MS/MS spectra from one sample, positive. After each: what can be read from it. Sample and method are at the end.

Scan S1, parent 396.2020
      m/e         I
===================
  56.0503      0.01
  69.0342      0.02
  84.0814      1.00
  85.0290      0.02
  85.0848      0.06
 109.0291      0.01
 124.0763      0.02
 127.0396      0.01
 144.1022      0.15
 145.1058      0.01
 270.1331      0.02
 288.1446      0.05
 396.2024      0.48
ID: Best ion formula, uncertain: C20H30NO7+. Confidence 0.72. Eluted at 545 s.
Peak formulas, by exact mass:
- m/z 84.0814 C5H10N+
- m/z 144.1022 C7H14NO2+
- m/z 288.1446 C13H22NO6+
- m/z 396.2024 precursor

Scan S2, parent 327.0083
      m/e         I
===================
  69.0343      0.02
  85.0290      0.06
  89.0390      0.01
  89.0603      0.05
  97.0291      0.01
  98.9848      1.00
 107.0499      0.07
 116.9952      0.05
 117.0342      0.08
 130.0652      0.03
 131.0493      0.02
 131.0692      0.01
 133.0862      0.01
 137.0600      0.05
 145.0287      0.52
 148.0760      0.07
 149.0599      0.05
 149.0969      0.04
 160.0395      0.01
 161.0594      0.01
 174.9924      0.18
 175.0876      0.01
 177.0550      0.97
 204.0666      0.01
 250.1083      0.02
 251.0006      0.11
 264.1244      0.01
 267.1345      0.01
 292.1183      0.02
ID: Likely formula C9H18Cl3O4P ([M+H]+, ion C9H19Cl3O4P+). Eluted at 545 s.

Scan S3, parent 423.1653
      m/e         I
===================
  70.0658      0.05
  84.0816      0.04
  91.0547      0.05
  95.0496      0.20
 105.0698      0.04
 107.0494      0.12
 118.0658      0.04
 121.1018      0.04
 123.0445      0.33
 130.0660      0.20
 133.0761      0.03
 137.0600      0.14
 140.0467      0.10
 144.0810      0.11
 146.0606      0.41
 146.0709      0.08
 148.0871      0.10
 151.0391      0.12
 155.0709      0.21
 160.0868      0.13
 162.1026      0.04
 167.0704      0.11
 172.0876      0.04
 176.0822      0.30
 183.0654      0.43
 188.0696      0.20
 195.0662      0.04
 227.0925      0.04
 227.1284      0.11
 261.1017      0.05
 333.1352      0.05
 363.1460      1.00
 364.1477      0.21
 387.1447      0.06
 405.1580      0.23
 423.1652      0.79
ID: Likely formula C21H26O9 ([M+H]+, ion C21H27O9+). Confidence 0.79. Eluted at 545 s.
Peak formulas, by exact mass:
- m/z 91.0547 C7H7+
- m/z 95.0496 C6H7O+
- m/z 107.0494 C7H7O+
- m/z 121.1018 C9H13+
- m/z 123.0445 C7H7O2+
- m/z 137.0600 C8H9O2+
- m/z 140.0467 C7H8O3+•
- m/z 151.0391 C8H7O3+
- m/z 155.0709 C8H11O3+
- m/z 167.0704 C9H11O3+
- m/z 183.0654 C9H11O4+
- m/z 195.0662 C10H11O4+
- m/z 227.1284 C12H19O4+
- m/z 333.1352 C18H21O6+ (loss of C3H6O3)
- m/z 363.1460 C19H23O7+ (loss of C2H4O2)
- m/z 387.1447 C21H23O7+ (loss of 2 H2O)
- m/z 423.1652 precursor

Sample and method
Organism: Cyrtopodium glutiniferum
Mass spectrometer: Q Exactive Plus
Preparation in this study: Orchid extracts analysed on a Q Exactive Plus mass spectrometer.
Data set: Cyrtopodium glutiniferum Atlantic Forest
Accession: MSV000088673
